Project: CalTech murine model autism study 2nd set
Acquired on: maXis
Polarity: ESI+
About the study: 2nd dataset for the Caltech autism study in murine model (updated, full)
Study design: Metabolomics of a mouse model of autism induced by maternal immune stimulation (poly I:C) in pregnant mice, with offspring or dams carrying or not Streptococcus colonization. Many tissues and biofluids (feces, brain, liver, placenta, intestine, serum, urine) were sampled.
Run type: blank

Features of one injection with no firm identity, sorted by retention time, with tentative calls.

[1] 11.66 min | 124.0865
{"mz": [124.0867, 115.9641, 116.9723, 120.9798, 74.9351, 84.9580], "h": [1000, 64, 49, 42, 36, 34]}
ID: Ion formula probably C6H10N3+. This scan alone may not settle the call.

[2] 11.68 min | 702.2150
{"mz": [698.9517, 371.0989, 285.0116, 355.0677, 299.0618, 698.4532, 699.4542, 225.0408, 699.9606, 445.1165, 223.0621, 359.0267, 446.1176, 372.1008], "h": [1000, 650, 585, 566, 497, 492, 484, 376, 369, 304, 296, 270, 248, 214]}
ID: Reads as siloxane background ion. This scan alone may not settle the call.

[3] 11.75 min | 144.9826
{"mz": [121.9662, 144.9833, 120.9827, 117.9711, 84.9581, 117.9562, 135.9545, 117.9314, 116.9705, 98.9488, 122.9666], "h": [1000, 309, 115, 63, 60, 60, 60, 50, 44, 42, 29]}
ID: Ion formula probably C5H2N2NaS+. Much of the strong signal is not assigned to this ion.

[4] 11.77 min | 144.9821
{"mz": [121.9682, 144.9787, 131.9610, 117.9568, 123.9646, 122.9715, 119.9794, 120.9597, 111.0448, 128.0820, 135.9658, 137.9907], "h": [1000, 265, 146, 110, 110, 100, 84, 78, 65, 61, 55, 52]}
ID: Reads as inorganic or metal-containing ion.

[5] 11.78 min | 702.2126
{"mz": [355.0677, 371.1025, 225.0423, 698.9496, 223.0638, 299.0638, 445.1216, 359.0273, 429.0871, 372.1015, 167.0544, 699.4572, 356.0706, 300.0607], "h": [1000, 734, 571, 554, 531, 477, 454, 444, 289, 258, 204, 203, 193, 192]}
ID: Reads as siloxane background ion.

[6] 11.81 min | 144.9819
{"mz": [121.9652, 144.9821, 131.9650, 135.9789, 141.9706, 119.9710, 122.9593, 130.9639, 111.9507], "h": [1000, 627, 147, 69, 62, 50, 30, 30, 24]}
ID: Ion formula probably C2H7ClO3P+. Much of the strong signal is not assigned to this ion.

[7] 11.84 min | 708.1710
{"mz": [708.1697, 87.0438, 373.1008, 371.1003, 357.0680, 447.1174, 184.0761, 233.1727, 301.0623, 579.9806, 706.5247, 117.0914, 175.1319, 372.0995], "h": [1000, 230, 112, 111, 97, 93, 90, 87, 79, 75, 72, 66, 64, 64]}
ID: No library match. No formula scored well. By mass alone: 87.0438 C4H7O2+.

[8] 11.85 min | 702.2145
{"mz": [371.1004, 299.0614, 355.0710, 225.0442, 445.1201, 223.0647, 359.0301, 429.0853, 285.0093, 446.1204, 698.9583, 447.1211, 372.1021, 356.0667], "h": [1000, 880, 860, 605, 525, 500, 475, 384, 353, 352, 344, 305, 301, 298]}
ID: Reads as siloxane background ion.

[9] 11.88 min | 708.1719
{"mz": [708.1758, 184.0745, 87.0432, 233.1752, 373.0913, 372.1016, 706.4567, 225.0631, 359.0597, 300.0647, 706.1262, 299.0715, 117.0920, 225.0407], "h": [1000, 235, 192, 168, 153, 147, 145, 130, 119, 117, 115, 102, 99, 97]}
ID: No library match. No formula scored well. By mass alone: 117.0920 C6H13O2+, 87.0432 C4H7O2+.

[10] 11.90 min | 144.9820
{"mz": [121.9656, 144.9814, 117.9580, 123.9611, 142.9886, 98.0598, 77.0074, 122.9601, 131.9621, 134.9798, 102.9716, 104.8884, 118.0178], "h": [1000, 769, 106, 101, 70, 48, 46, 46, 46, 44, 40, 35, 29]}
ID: Reads as inorganic or metal-containing ion.

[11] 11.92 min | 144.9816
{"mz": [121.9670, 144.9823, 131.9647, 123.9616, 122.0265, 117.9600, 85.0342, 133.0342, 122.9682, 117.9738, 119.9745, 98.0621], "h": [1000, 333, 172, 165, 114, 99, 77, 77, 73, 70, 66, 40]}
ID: Reads as inorganic or metal-containing ion.

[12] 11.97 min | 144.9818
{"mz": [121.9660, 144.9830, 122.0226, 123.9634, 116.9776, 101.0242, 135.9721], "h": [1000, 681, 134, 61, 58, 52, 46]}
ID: Ion formula probably C2H7ClO3P+. This scan alone may not settle the call. Much of the strong signal is not assigned to this ion.

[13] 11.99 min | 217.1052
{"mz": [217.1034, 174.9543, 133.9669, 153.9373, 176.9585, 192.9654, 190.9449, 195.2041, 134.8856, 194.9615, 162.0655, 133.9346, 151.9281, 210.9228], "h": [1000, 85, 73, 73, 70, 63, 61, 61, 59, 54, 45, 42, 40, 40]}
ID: Reads as inorganic or metal-containing ion. This scan alone may not settle the call.

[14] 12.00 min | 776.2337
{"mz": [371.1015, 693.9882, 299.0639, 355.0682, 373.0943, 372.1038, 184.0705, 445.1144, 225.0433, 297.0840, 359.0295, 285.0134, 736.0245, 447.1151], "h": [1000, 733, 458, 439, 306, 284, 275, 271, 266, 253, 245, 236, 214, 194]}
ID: Reads as siloxane background ion. This scan alone may not settle the call.

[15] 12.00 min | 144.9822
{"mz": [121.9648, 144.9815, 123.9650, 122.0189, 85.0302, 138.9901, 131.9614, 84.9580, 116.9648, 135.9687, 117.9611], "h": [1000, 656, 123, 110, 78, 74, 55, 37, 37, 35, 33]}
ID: Ion formula probably C2H7ClO3P+. This scan alone may not settle the call. Much of the strong signal is not assigned to this ion.

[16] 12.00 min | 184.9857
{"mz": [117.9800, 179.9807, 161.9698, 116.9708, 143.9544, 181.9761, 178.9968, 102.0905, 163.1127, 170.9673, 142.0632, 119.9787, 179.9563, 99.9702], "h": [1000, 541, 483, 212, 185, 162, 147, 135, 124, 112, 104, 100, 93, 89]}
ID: Reads as inorganic or metal-containing ion. This scan alone may not settle the call.

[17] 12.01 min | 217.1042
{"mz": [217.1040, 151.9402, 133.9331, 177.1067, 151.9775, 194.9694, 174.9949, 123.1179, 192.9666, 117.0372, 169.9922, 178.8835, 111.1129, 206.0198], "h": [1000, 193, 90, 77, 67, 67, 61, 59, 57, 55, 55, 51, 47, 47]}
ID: Reads as inorganic or metal-containing ion. This scan alone may not settle the call.

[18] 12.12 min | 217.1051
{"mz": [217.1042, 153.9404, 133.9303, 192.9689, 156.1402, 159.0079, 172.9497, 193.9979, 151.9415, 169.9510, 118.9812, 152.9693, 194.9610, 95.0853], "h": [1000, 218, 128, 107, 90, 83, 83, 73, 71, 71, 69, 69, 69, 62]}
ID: Reads as inorganic or metal-containing ion. This scan alone may not settle the call.

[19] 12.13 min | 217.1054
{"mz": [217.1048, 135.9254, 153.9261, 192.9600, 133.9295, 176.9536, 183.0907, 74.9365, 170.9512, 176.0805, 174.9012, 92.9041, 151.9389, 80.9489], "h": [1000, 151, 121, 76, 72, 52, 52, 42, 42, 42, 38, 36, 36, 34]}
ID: Reads as inorganic or metal-containing ion. This scan alone may not settle the call.

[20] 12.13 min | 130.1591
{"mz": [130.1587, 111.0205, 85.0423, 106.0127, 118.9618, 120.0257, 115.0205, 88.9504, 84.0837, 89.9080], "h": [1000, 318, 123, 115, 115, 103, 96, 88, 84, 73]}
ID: Ion formula probably C8H20N+.

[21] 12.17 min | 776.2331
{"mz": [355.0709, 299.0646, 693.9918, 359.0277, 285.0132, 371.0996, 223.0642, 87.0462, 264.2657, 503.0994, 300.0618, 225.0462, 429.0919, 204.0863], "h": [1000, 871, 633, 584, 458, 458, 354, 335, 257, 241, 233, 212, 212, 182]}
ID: Reads as siloxane background ion. This scan alone may not settle the call.

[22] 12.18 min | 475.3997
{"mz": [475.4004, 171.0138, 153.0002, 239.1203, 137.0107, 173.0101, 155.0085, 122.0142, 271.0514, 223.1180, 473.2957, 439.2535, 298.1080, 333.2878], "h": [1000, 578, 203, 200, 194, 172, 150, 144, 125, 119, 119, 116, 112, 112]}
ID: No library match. No formula scored well.

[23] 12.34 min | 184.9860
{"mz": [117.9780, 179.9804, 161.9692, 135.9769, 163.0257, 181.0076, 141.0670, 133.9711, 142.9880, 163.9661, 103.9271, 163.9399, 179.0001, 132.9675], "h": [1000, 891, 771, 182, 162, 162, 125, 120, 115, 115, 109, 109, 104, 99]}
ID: Reads as inorganic or metal-containing ion. This scan alone may not settle the call.

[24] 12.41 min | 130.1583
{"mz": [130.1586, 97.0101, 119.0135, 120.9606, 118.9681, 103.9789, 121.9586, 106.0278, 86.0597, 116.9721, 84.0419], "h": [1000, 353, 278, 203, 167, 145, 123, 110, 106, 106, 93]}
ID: Ion formula probably C8H20N+. This scan alone may not settle the call. Much of the strong signal is not assigned to this ion.

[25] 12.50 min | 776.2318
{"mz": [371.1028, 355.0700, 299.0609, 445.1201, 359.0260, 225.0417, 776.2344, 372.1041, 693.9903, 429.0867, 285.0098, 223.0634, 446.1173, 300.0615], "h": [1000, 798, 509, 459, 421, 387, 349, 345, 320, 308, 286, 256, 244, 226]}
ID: Reads as siloxane background ion. This scan alone may not settle the call.

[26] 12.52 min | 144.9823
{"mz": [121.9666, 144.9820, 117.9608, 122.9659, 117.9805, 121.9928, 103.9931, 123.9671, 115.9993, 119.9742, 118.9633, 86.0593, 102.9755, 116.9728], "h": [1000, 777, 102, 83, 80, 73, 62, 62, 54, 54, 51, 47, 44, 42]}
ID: Reads as inorganic or metal-containing ion.

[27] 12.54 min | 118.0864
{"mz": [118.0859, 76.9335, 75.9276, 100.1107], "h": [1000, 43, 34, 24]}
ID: Ion formula probably C5H12NO2+.

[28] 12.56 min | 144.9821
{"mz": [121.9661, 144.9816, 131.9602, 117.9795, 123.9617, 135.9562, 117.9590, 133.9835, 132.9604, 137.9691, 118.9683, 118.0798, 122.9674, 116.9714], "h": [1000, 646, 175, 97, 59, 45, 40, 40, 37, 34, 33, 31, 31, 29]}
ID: Reads as inorganic or metal-containing ion.

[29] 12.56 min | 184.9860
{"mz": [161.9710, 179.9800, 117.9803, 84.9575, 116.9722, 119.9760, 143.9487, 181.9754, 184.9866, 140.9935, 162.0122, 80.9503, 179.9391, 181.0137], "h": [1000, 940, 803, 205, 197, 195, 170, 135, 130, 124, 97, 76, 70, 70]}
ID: Reads as inorganic or metal-containing ion.
